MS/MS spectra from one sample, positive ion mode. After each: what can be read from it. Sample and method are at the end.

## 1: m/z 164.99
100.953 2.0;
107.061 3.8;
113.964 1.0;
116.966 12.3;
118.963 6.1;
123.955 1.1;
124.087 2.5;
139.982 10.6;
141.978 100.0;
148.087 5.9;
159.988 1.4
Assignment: Likely inorganic or metal-containing ion. Observed at 698 s.

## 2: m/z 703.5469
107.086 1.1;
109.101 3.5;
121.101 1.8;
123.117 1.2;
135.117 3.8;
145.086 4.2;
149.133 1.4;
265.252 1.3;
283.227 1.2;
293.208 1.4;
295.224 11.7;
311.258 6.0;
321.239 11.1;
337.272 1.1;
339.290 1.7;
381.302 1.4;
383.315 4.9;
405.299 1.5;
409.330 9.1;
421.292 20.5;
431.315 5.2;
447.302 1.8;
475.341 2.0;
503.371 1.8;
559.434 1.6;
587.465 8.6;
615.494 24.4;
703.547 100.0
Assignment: Fragments with one fitting formula: 149.133 C11H17+, 145.086 C7H13O3+, 135.117 C10H15+, 123.117 C9H15+, 109.101 C8H13+. Observed at 531 s.

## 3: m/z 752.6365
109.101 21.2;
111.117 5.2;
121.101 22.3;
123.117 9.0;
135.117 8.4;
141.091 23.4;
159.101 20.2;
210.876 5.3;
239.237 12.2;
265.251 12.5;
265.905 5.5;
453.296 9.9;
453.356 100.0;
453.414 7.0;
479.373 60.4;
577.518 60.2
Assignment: Fragments with one fitting formula: 159.101 C8H15O3+, 141.091 C8H13O2+, 135.117 C10H15+, 123.117 C9H15+, 111.117 C8H15+, 109.101 C8H13+. Observed at 589 s.

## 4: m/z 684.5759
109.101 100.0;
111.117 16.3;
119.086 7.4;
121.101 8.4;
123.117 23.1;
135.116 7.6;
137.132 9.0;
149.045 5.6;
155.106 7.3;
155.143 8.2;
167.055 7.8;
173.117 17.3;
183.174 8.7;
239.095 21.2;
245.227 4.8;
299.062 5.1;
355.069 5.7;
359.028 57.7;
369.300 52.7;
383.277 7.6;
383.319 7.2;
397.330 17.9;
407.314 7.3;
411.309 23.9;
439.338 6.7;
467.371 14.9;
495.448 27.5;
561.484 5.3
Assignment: Fragments with one fitting formula: 173.117 C9H17O3+, 155.143 C10H19O+, 155.106 C9H15O2+, 137.132 C10H17+, 135.116 C10H15+, 123.117 C9H15+, 119.086 C9H11+, 111.117 C8H15+, 109.101 C8H13+. Observed at 542 s.

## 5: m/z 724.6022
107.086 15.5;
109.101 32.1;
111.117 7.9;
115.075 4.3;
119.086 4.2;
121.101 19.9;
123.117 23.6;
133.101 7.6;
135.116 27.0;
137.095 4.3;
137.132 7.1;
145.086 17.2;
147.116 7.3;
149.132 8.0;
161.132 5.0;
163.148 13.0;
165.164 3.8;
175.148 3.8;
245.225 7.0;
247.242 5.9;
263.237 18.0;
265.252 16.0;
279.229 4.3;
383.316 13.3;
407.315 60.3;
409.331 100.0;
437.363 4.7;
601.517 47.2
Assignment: Fragments with one fitting formula: 163.148 C12H19+, 161.132 C12H17+, 149.132 C11H17+, 147.116 C11H15+, 145.086 C7H13O3+, 137.132 C10H17+, 135.116 C10H15+, 133.101 C10H13+, 123.117 C9H15+, 111.117 C8H15+, 109.101 C8H13+, 107.086 C8H11+. Observed at 535 s.

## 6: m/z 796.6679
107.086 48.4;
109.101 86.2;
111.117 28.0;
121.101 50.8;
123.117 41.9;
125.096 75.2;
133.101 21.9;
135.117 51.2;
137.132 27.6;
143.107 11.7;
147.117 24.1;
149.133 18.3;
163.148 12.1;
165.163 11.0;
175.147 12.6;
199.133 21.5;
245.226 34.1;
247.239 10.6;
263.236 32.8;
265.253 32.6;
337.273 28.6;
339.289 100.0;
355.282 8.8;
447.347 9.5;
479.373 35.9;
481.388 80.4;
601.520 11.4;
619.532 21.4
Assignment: Fragments with one fitting formula: 165.163 C12H21+, 163.148 C12H19+, 149.133 C11H17+, 147.117 C11H15+, 143.107 C8H15O2+, 137.132 C10H17+, 135.117 C10H15+, 133.101 C10H13+, 125.096 C8H13O+, 123.117 C9H15+, 111.117 C8H15+, 109.101 C8H13+, 107.086 C8H11+. Observed at 542 s.

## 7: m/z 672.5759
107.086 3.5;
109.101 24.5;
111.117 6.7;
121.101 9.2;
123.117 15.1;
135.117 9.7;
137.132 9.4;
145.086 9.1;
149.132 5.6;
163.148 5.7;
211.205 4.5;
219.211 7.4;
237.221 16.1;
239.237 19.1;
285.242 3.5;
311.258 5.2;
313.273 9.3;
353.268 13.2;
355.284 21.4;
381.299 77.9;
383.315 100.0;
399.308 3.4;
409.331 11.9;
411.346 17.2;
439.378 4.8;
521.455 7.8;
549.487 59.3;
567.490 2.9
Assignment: Fragments with one fitting formula: 163.148 C12H19+, 149.132 C11H17+, 145.086 C7H13O3+, 137.132 C10H17+, 135.117 C10H15+, 123.117 C9H15+, 111.117 C8H15+, 109.101 C8H13+. Observed at 530 s.

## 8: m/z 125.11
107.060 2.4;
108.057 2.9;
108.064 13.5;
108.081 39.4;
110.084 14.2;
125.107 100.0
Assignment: Unknown. Observed at 562 s.

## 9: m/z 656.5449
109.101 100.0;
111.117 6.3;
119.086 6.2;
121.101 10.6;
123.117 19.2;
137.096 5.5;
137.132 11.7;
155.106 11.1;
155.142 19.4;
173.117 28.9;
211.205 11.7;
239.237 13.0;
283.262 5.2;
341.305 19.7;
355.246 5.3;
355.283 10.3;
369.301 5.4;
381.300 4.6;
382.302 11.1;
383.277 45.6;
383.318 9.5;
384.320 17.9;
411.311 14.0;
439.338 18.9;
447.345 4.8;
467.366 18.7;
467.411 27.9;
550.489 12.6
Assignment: Fragments with one fitting formula: 173.117 C9H17O3+, 155.142 C10H19O+, 155.106 C9H15O2+, 137.132 C10H17+, 137.096 C9H13O+, 123.117 C9H15+, 119.086 C9H11+, 111.117 C8H15+, 109.101 C8H13+. Observed at 529 s.

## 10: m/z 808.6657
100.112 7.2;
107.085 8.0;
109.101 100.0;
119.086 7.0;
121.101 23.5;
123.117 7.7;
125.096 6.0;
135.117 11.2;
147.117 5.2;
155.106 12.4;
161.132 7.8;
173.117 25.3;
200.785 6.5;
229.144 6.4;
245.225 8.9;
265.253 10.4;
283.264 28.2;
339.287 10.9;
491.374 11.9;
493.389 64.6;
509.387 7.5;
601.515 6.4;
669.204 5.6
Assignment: Fragments with one fitting formula: 173.117 C9H17O3+, 161.132 C12H17+, 147.117 C11H15+, 135.117 C10H15+, 125.096 C8H13O+, 123.117 C9H15+, 119.086 C9H11+, 109.101 C8H13+, 107.085 C8H11+, 100.112 C6H14N+. Observed at 549 s.

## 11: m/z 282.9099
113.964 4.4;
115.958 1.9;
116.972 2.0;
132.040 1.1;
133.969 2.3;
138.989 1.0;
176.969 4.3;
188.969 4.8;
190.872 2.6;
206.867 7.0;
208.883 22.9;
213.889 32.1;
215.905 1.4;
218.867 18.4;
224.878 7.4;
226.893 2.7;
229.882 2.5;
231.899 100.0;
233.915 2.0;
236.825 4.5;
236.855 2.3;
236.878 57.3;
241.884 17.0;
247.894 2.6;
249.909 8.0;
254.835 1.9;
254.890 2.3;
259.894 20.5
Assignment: Likely inorganic or metal-containing ion. Observed at 694 s.

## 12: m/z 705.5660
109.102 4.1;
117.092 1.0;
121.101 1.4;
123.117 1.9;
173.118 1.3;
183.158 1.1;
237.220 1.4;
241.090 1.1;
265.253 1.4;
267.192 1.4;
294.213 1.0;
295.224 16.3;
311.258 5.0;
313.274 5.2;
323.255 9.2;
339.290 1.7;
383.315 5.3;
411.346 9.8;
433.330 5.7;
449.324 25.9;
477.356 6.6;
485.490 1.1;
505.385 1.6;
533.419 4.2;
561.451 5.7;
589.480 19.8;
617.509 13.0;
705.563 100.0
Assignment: Fragments with one fitting formula: 123.117 C9H15+, 109.102 C8H13+. Observed at 544 s.

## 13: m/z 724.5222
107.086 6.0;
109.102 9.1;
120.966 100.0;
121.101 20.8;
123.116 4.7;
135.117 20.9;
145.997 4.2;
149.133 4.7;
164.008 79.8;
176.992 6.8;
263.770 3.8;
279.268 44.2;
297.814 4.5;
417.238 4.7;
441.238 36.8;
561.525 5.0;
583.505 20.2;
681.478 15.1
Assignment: Fragments with one fitting formula: 135.117 C10H15+, 109.102 C8H13+. Observed at 692 s.

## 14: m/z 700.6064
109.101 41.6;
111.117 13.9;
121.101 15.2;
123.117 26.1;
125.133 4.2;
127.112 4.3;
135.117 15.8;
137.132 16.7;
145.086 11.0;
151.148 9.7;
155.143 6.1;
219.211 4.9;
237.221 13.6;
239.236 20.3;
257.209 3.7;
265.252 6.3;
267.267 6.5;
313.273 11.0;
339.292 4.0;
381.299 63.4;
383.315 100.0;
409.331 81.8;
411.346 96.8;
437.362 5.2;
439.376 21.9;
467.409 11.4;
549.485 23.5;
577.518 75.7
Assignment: Fragments with one fitting formula: 155.143 C10H19O+, 151.148 C11H19+, 145.086 C7H13O3+, 137.132 C10H17+, 135.117 C10H15+, 123.117 C9H15+, 111.117 C8H15+, 109.101 C8H13+. Observed at 548 s.

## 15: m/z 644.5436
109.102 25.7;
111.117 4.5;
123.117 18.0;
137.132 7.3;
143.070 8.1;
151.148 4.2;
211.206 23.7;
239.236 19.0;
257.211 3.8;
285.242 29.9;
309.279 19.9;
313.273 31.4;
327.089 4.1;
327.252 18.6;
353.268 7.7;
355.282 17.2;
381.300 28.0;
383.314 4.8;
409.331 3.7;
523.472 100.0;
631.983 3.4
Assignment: Fragments with one fitting formula: 143.070 C7H11O3+, 137.132 C10H17+, 123.117 C9H15+, 109.102 C8H13+. Observed at 542 s.

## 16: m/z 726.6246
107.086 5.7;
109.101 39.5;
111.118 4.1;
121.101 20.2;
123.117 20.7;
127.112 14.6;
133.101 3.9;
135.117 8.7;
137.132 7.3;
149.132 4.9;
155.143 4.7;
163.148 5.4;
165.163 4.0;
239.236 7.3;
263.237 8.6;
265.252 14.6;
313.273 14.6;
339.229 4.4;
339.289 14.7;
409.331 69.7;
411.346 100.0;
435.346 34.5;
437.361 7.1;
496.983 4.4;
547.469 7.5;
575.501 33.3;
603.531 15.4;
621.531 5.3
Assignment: Fragments with one fitting formula: 163.148 C12H19+, 137.132 C10H17+, 135.117 C10H15+, 127.112 C8H15O+, 123.117 C9H15+, 109.101 C8H13+, 107.086 C8H11+. Observed at 549 s.

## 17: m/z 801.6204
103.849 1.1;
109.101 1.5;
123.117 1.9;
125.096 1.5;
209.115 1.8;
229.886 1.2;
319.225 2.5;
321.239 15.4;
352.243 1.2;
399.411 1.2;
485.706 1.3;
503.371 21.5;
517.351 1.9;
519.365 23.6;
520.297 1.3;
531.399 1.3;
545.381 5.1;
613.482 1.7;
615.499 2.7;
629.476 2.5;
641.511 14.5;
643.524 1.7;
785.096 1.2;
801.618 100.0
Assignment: Fragments with one fitting formula: 125.096 C8H13O+, 123.117 C9H15+, 109.101 C8H13+. Observed at 540 s.

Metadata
Organisms in the study include: Homo sapiens, Felis catus
Instrument: qExactive
Study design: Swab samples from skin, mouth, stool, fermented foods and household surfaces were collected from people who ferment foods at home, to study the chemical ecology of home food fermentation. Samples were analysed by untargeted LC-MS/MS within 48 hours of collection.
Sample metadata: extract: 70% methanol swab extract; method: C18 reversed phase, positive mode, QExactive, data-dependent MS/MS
Project: Fermentation Festival Samples GNPS
Keywords: Fermentation
Repository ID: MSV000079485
